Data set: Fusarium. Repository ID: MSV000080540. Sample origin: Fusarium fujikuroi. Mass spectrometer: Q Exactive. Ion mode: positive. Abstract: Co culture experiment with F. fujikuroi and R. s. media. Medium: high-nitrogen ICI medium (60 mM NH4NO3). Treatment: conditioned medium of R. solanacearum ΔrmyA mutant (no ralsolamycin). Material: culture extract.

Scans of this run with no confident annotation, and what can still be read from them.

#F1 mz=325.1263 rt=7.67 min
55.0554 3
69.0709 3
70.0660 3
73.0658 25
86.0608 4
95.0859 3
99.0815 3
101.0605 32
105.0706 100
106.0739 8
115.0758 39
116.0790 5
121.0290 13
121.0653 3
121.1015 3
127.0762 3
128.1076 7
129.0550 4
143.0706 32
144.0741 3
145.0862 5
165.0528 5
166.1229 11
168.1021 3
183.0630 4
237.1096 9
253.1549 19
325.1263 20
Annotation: Ion C14H22NaO7+, likely [M+Na]+ of C14H22O7; structure open. Estimated probability 0.83.
Peak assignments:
  325.1263 precursor
  237.1096 C11H18NaO4+ (C3H4O3 lost)
  165.0528 C7H10NaO3+ (C7H12O4 lost)
  145.0862 C7H13O3+ (C7H9NaO4 lost)
  129.0550 C6H9O3+ (C8H13NaO4 lost)
  121.0290 C7H5O2+
  115.0758 C6H11O2+
  105.0706 C8H9+
  101.0605 C5H9O2+
  73.0658 C4H9O+

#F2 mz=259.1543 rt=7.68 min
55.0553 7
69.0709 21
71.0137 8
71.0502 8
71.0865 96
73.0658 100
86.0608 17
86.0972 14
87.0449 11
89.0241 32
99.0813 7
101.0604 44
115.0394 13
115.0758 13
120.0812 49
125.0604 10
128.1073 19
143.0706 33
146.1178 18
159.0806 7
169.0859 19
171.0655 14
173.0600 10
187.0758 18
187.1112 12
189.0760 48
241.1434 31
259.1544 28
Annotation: Ranked ion formulas (unconfirmed): C14H19N4O+ 0.10. By mass alone: 120.0812 C8H10N+, 115.0394 C5H7O3+, 101.0604 C5H9O2+, 99.0813 C6H11O+, 89.0241 C3H5O3+, 87.0449 C4H7O2+, 86.0972 C5H12N+, 86.0608 C4H8NO+, 73.0658 C4H9O+, 71.0865 C5H11+, 71.0502 C4H7O+, 71.0137 C3H3O2+, 69.0709 C5H9+, 55.0553 C4H7+.

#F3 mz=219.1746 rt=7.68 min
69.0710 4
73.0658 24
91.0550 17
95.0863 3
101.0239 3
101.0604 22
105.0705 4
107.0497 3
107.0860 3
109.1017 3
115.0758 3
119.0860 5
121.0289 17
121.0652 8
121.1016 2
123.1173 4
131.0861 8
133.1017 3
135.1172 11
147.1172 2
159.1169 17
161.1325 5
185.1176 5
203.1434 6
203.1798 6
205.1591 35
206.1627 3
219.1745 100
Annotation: Ion formula probably C15H23O+. Estimated probability 0.78.
Peak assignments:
  219.1745 precursor
  205.1591 C14H21O+ (CH2 lost)
  203.1434 C14H19O+ (CH4 lost)
  161.1325 C12H17+ (C3H6O lost)
  159.1169 C12H15+ (C3H8O lost)
  147.1172 C11H15+ (C4H8O lost)
  135.1172 C10H15+ (C5H8O lost)
  133.1017 C10H13+ (C5H10O lost)
  131.0861 C10H11+ (C5H12O lost)
  123.1173 C9H15+ (C6H8O lost)
  121.1016 C9H13+ (C6H10O lost)
  121.0652 C8H9O+ (C7H14 lost)
  119.0860 C9H11+ (C6H12O lost)
  109.1017 C8H13+ (C7H10O lost)
  107.0860 C8H11+ (C7H12O lost)
  107.0497 C7H7O+ (C8H16 lost)
  105.0705 C8H9+ (C7H14O lost)
  95.0863 C7H11+ (C8H12O lost)
  91.0550 C7H7+ (C8H16O lost)
  73.0658 C4H9O+ (C11H14 lost)
  69.0710 C5H9+ (C10H14O lost)

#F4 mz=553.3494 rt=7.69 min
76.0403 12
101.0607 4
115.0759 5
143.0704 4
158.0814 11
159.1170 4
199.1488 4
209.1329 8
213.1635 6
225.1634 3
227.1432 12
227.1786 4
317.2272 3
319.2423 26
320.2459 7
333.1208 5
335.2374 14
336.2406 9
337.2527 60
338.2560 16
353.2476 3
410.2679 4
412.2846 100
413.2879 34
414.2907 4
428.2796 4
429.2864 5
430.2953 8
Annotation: Ion formula probably C29H49N2O8+. Estimated probability 0.56.
Peak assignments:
  430.2953 C26H40NO4+ (C3H9NO4 lost)
  429.2864 C23H41O7+ (C6H8N2O lost)
  428.2796 C26H38NO4+ (C3H11NO4 lost)
  412.2846 C26H38NO3+ (C3H11NO5 lost)
  336.2406 C16H34NO6+
  227.1432 C16H19O+
  213.1635 C16H21+
  209.1329 C16H17+
  158.0814 C7H12NO3+
  115.0759 C6H11O2+
  101.0607 C5H9O2+
  76.0403 C2H6NO2+

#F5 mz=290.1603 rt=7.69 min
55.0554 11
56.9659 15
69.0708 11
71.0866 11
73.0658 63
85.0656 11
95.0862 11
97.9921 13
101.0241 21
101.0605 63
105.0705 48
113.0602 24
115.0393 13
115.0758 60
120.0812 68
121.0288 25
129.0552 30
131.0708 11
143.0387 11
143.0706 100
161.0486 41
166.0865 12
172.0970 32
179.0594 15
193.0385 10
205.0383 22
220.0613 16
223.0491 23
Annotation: Ranked ion formulas (unconfirmed): C13H24NO6+ 0.28. By mass alone: 115.0393 C5H7O3+, 101.0605 C5H9O2+, 101.0241 C4H5O3+, 95.0862 C7H11+, 85.0656 C5H9O+, 73.0658 C4H9O+, 71.0866 C5H11+, 69.0708 C5H9+, 55.0554 C4H7+.

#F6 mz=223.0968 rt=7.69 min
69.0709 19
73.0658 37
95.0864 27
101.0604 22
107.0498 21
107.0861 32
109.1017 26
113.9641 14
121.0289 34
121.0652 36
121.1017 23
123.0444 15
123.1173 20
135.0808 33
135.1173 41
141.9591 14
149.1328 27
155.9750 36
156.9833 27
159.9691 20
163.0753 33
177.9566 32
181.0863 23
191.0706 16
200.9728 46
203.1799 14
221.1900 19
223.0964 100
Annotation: Ion formula probably C12H15O4+. Estimated probability 0.87.
Peak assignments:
  223.0964 precursor
  191.0706 C11H11O3+ (CH4O lost)
  181.0863 C10H13O3+ (C2H2O lost)
  163.0753 C10H11O2+ (C2H4O2 lost)
  135.1173 C10H15+ (C2O4 lost)
  135.0808 C9H11O+ (C3H4O3 lost)
  123.1173 C9H15+ (C3O4 lost)
  123.0444 C7H7O2+ (C5H8O2 lost)
  121.1017 C9H13+ (C3H2O4 lost)
  121.0652 C8H9O+ (C4H6O3 lost)
  121.0289 C7H5O2+ (C5H10O2 lost)
  109.1017 C8H13+ (C4H2O4 lost)
  107.0861 C8H11+ (C4H4O4 lost)
  107.0498 C7H7O+ (C5H8O3 lost)
  101.0604 C5H9O2+ (C7H6O2 lost)
  95.0864 C7H11+ (C5H4O4 lost)
  73.0658 C4H9O+ (C8H6O3 lost)
  69.0709 C5H9+ (C7H6O4 lost)

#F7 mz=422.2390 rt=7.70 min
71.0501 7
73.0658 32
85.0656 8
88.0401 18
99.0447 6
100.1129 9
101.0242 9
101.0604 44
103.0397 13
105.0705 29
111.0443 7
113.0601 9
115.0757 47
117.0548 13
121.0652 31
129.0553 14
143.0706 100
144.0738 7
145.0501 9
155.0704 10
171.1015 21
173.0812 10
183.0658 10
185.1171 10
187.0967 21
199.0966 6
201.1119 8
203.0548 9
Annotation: Ranked ion formulas (unconfirmed): C19H36NO9+ 0.57; C20H40NO4S2+ 0.13. If C19H36NO9+: assigned ions: 203.0548 C8H11O6+, 201.1119 C10H17O4+, 199.0966 C10H15O4+, 187.0967 C9H15O4+, 185.1171 C10H17O3+, 183.0658 C9H11O4+, 173.0812 C8H13O4+, 171.1015 C9H15O3+, 155.0704 C8H11O3+, 145.0501 C6H9O4+, 129.0553 C6H9O3+, 121.0652 C8H9O+, 117.0548 C5H9O3+, 115.0757 C6H11O2+, 113.0601 C6H9O2+, 111.0443 C6H7O2+, 105.0705 C8H9+, 103.0397 C4H7O3+, 101.0604 C5H9O2+, 101.0242 C4H5O3+, 99.0447 C5H7O2+, 85.0656 C5H9O+, 73.0658 C4H9O+, 71.0501 C4H7O+.

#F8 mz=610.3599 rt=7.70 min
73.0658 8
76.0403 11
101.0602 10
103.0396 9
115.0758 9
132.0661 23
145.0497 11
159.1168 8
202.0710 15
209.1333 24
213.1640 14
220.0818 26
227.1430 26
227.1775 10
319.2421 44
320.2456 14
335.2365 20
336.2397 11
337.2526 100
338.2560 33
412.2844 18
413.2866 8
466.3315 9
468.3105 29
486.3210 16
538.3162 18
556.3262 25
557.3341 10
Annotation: Ranked ion formulas (unconfirmed): C32H52NO10+ 0.15. By mass alone: 159.1168 C12H15+, 132.0661 C5H10NO3+, 103.0396 C4H7O3+, 76.0403 C2H6NO2+, 73.0658 C4H9O+.

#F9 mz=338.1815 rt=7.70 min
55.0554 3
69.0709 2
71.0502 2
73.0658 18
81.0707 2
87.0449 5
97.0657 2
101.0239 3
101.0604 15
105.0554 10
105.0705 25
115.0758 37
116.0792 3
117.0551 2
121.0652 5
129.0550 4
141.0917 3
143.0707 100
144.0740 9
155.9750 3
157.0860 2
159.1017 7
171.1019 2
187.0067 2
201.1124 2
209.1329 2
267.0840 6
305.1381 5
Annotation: Ion formula probably C14H28NO8+. This ion alone may not settle the call. Estimated probability 0.68.
Peak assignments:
  159.1017 C8H15O3+ (C6H13NO5 lost)
  129.0550 C6H9O3+
  121.0652 C8H9O+
  115.0758 C6H11O2+
  105.0705 C8H9+
  105.0554 C4H9O3+
  101.0604 C5H9O2+
  87.0449 C4H7O2+
  73.0658 C4H9O+

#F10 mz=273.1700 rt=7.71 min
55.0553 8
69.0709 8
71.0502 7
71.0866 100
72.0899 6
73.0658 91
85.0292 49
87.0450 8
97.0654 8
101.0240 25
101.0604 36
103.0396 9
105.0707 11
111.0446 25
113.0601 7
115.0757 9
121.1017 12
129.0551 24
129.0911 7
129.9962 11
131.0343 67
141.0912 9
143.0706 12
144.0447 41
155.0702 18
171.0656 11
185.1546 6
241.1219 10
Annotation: Ion formula probably C14H25O5+. Estimated probability 0.53.
Peak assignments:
  185.1546 C11H21O2+ (C3H4O3 lost)
  171.0656 C8H11O4+ (C6H14O lost)
  155.0702 C8H11O3+ (C6H14O2 lost)
  141.0912 C8H13O2+ (C6H12O3 lost)
  131.0343 C5H7O4+ (C9H18O lost)
  129.0911 C7H13O2+ (C7H12O3 lost)
  129.0551 C6H9O3+ (C8H16O2 lost)
  121.1017 C9H13+ (C5H12O5 lost)
  115.0757 C6H11O2+ (C8H14O3 lost)
  113.0601 C6H9O2+ (C8H16O3 lost)
  111.0446 C6H7O2+ (C8H18O3 lost)
  105.0707 C8H9+ (C6H16O5 lost)
  103.0396 C4H7O3+ (C10H18O2 lost)
  101.0604 C5H9O2+ (C9H16O3 lost)
  101.0240 C4H5O3+ (C10H20O2 lost)
  97.0654 C6H9O+ (C8H16O4 lost)
  87.0450 C4H7O2+ (C10H18O3 lost)
  85.0292 C4H5O2+ (C10H20O3 lost)
  73.0658 C4H9O+
  71.0866 C5H11+
  71.0502 C4H7O+
  69.0709 C5H9+
  55.0553 C4H7+

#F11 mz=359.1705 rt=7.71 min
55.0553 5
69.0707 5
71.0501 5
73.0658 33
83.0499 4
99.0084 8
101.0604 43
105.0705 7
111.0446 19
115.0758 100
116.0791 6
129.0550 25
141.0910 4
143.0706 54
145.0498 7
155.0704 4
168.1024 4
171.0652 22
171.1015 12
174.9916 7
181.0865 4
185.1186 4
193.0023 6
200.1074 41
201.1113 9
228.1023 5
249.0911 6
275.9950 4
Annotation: Ranked ion formulas (unconfirmed): C18H23N4O4+ 0.23. By mass alone: 105.0705 C8H9+, 101.0604 C5H9O2+, 99.0084 C4H3O3+, 73.0658 C4H9O+, 71.0501 C4H7O+.

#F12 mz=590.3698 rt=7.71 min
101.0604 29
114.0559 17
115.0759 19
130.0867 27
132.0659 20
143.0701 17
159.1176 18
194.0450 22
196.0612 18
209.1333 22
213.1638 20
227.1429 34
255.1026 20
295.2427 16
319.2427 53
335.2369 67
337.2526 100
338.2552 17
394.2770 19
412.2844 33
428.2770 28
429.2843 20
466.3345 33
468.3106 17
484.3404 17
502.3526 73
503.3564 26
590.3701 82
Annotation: Ion C33H52NO8+, likely [M+H]+ of C33H51NO8; structure open. Class: Steroids and steroid derivatives. Estimated probability 0.83.
Peak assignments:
  590.3701 precursor
  502.3526 C30H48NO5+ (C3H4O3 lost)
  484.3404 C27H48O7+•
  468.3106 C29H42NO4+ (C4H10O4 lost)
  466.3345 C30H44NO3+ (C3H8O5 lost)
  429.2843 C23H41O7+ (C10H11NO lost)
  428.2770 C23H40O7+•
  412.2844 C26H38NO3+ (C7H14O5 lost)
  394.2770 C26H36NO2+ (C7H16O6 lost)
  337.2526 C24H33O+
  335.2369 C24H31O+
  319.2427 C24H31+
  295.2427 C22H31+
  255.1026 C16H15O3+
  227.1429 C16H19O+
  213.1638 C16H21+
  209.1333 C16H17+
  196.0612 C9H10NO4+
  194.0450 C9H8NO4+
  159.1176 C12H15+
  132.0659 C5H10NO3+
  130.0867 C6H12NO2+
  115.0759 C6H11O2+
  114.0559 C5H8NO2+
  101.0604 C5H9O2+

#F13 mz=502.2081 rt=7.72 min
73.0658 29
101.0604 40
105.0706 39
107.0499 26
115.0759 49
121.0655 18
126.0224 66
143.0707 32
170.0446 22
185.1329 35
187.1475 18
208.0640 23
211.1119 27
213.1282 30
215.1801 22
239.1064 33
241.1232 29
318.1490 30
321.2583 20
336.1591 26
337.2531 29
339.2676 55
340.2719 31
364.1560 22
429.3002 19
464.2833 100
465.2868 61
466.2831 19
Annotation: By mass alone: 107.0499 C7H7O+, 105.0706 C8H9+, 101.0604 C5H9O2+, 73.0658 C4H9O+.

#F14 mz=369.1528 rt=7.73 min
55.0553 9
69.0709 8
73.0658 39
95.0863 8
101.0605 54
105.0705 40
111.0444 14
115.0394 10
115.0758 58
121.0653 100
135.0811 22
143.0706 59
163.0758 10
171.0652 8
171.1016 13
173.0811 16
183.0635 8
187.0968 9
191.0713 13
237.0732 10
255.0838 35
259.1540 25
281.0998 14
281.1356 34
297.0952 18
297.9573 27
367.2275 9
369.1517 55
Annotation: By mass alone: 115.0394 C5H7O3+, 105.0705 C8H9+, 101.0605 C5H9O2+, 95.0863 C7H11+, 73.0658 C4H9O+, 69.0709 C5H9+, 55.0553 C4H7+.

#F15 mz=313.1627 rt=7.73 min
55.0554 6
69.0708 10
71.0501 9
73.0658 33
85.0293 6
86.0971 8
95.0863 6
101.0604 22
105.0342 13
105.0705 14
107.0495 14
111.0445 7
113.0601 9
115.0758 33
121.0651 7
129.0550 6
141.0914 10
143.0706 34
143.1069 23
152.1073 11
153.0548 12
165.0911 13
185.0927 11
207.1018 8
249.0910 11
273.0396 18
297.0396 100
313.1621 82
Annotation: Ion formula probably C14H26NaO6+. The call may need more than this one scan. Estimated probability 0.56.
Peak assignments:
  313.1621 precursor
  207.1018 C12H15O3+ (C2H11NaO3 lost)
  165.0911 C10H13O2+ (C4H13NaO4 lost)
  153.0548 C8H9O3+ (C6H17NaO3 lost)
  143.1069 C8H15O2+ (C6H11NaO4 lost)
  141.0914 C8H13O2+ (C6H13NaO4 lost)
  129.0550 C6H9O3+ (C8H17NaO3 lost)
  121.0651 C8H9O+ (C6H17NaO5 lost)
  115.0758 C6H11O2+ (C8H15NaO4 lost)
  113.0601 C6H9O2+
  111.0445 C6H7O2+
  107.0495 C7H7O+
  105.0705 C8H9+
  105.0342 C7H5O+
  101.0604 C5H9O2+
  95.0863 C7H11+
  85.0293 C4H5O2+
  73.0658 C4H9O+
  71.0501 C4H7O+
  69.0708 C5H9+
  55.0554 C4H7+
